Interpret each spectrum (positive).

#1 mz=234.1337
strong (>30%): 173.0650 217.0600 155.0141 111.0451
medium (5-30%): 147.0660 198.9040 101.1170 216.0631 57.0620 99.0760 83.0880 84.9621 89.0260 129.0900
Ion formula probably C10H20NO5+. This ion alone may not settle the call. Some main peaks are unassigned, so the spectrum may be mixed. Retention 1.3 min.

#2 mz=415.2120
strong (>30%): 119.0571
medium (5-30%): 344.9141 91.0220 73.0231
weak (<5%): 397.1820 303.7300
Ion formula probably C24H31O6+. This scan alone may not settle the call. Some main peaks are unassigned, so the spectrum may be mixed. Retention 1.3 min.

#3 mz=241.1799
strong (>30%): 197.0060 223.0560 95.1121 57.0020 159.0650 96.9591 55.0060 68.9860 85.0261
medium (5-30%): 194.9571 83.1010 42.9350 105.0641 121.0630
No formula scored well. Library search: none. Retention 1.3 min.

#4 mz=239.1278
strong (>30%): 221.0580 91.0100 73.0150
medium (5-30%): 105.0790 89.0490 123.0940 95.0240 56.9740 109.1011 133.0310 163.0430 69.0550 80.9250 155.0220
No formula scored well. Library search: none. Retention 1.3 min.

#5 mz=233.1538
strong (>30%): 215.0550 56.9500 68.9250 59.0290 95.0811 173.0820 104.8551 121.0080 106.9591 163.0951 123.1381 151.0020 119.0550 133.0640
Ion formula probably C15H21O2+. The call may need more than this one scan. Some main peaks are unassigned, so the spectrum may be mixed. Retention 1.3 min.

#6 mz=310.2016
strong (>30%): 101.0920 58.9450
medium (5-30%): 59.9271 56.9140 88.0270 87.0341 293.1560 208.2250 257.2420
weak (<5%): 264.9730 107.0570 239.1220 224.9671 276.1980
Ion formula probably C17H28NO4+. Some main peaks are unassigned, so the spectrum may be mixed. Retention 1.3 min.

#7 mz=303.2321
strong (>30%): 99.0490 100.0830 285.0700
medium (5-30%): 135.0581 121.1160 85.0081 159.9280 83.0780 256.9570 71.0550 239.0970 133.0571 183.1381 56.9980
Ion formula probably C20H31O2+. Some main peaks are unassigned, so the spectrum may be mixed. Retention 1.3 min.

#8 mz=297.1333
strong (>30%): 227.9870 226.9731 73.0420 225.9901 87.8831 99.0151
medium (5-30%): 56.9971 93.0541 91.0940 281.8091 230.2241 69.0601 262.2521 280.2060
No formula scored well. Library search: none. Retention 1.3 min.

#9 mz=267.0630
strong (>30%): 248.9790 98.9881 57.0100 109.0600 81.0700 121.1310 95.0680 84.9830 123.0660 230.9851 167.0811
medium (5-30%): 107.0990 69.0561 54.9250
No formula scored well. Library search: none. Retention 1.3 min.

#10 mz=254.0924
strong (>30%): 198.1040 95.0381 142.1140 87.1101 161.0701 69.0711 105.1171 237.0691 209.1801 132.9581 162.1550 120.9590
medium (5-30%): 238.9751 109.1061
No formula scored well. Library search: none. Retention 1.3 min.

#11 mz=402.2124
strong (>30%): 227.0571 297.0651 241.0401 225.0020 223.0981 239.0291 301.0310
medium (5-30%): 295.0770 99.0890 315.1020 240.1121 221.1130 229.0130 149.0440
Likely siloxane background ion. This scan alone may not settle the call. Estimated probability 0.93. Retention 1.3 min.

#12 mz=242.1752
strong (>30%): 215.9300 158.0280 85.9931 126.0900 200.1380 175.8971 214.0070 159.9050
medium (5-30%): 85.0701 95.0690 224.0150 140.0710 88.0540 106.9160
Ion formula probably C13H24NO3+. Some main peaks are unassigned, so the spectrum may be mixed. Retention 1.4 min.

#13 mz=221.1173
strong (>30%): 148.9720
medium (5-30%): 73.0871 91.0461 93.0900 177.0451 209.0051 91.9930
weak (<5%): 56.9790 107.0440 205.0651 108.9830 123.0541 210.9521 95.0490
Ion formula probably C13H17O3+. This scan alone may not settle the call. Some main peaks are unassigned, so the spectrum may be mixed. Retention 1.4 min.

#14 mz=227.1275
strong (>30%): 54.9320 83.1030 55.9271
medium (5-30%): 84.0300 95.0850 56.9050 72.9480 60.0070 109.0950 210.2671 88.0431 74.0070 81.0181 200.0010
The ion is C12H19O4+. This scan alone may not settle the call. Some main peaks are unassigned, so the spectrum may be mixed. Retention 1.4 min.

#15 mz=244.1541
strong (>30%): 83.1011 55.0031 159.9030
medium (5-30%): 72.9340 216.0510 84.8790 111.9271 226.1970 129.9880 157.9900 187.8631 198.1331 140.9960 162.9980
The ion is C12H22NO4+. This scan alone may not settle the call. Some main peaks are unassigned, so the spectrum may be mixed. Retention 1.4 min.

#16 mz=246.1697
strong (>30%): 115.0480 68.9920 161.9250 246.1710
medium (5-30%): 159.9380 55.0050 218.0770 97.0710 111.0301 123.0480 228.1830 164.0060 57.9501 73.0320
Ion formula probably C12H24NO4+. This scan alone may not settle the call. Some main peaks are unassigned, so the spectrum may be mixed. Retention 1.4 min.

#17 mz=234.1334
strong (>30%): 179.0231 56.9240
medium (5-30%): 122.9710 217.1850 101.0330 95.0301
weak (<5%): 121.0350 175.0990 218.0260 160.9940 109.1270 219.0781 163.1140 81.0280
Ion formula probably C10H20NO5+. This ion alone may not settle the call. Some main peaks are unassigned, so the spectrum may be mixed. Retention 1.4 min.

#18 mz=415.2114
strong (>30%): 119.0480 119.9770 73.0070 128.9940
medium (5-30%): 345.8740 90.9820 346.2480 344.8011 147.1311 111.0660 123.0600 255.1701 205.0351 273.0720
Ion formula probably C24H31O6+. Some main peaks are unassigned, so the spectrum may be mixed. Retention 1.4 min.

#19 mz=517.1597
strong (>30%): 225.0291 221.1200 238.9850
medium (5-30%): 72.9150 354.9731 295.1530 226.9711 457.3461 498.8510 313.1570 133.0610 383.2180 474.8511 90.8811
Candidate ion formulas, none certain: C20H29N4O10S+, score 0.09. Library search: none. Retention 1.4 min.

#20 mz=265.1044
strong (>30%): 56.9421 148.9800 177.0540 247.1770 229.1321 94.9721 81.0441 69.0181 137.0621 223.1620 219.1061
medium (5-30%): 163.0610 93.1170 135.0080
No formula scored well. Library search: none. Retention 1.4 min.

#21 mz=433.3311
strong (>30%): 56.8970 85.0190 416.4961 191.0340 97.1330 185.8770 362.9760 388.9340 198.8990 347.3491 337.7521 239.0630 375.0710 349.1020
Ion formula probably C27H45O4+. Some main peaks are unassigned, so the spectrum may be mixed. Retention 1.4 min.

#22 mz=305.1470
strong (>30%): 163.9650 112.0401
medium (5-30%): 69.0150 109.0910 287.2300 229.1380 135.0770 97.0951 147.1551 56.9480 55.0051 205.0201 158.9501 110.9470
Ion formula probably C14H22N2NaO4+. This ion alone may not settle the call. Some main peaks are unassigned, so the spectrum may be mixed. Retention 1.4 min.

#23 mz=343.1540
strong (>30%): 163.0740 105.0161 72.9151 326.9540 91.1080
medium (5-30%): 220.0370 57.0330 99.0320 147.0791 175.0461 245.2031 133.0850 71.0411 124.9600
Likely formula C20H22O5 ([M+H]+, ion C20H23O5+). Retention 1.4 min.

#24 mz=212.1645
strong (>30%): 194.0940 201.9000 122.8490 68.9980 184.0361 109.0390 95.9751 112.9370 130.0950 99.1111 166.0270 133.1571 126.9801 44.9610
Ion formula probably C12H22NO2+. Retention 1.4 min.

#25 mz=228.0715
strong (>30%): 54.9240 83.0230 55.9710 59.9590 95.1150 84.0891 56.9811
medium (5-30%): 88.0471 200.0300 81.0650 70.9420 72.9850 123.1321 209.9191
No formula scored well. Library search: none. Retention 1.4 min.

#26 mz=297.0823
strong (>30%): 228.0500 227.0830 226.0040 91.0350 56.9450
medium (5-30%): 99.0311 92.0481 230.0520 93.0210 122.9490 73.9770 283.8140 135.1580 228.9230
No formula scored well. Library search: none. Retention 1.4 min.

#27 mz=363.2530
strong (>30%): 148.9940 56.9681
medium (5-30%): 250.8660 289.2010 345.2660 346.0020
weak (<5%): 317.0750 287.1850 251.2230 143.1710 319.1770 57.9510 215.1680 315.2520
Ion formula probably C22H35O4+. Some main peaks are unassigned, so the spectrum may be mixed. Retention 1.4 min.

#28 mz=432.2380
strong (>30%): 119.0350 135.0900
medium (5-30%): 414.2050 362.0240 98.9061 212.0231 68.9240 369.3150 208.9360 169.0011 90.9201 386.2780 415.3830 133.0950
Ion formula probably C24H34NO6+. This ion alone may not settle the call. Retention 1.4 min.

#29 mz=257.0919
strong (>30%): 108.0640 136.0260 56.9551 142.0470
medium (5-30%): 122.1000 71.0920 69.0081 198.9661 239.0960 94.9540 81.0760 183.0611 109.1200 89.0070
No formula scored well. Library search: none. Retention 1.4 min.

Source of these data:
Sample origin: Homo sapiens
Instrument: Orbitrap Eclipse
Study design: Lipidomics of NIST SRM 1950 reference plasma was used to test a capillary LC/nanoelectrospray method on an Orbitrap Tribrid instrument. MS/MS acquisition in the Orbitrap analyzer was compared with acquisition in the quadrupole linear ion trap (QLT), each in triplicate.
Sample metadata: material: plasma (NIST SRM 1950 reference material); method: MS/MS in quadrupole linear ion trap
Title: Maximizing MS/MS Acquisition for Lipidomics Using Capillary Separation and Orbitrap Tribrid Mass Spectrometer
